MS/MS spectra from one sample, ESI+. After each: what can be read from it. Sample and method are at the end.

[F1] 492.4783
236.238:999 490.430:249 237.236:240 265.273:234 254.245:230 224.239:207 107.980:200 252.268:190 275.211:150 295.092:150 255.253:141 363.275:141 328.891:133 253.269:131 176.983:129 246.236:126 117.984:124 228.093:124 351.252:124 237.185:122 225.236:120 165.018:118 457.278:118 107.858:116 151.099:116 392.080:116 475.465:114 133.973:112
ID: Formula candidates: C32H62NO2+ 0.20. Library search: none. Retention 13.4 min.

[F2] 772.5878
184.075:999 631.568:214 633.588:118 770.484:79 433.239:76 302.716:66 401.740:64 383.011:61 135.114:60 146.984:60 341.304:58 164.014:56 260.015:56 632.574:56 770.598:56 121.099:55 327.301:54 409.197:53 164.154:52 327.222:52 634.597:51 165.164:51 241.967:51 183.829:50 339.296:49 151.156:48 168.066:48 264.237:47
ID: Tentative composition C43H83NO8P+. Class: Glycerophospholipids. Retention 13.2 min.
Annotated peaks: 632.574: C37H79NO4P+ | 631.568: C41H75O4+ | 341.304: C21H41O3+ | 184.075: C12H10NO+ | 168.066: C8H10NO3+ | 165.164: C12H21+ | 146.984: C4H4O4P+

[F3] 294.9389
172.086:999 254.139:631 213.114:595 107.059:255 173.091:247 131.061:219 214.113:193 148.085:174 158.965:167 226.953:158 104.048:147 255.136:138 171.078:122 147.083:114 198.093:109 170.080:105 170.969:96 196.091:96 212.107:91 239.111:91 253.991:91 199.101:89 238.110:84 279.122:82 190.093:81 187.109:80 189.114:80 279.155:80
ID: Reads as inorganic or metal-containing ion. A better scan would help confirm this. Retention 16.2 min.

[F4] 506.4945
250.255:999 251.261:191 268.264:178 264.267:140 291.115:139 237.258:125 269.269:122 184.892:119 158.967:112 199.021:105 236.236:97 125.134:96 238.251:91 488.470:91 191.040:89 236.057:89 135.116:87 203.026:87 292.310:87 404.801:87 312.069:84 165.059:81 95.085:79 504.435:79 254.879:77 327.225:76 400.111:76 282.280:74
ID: Tentative composition C33H64NO2+. Retention 13.6 min.

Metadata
Sample origin: Homo sapiens
Mass spectrometer: maXis
Preparation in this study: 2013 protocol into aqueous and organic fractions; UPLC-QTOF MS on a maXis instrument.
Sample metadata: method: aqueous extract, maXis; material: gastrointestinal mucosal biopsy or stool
Project: Human dataset
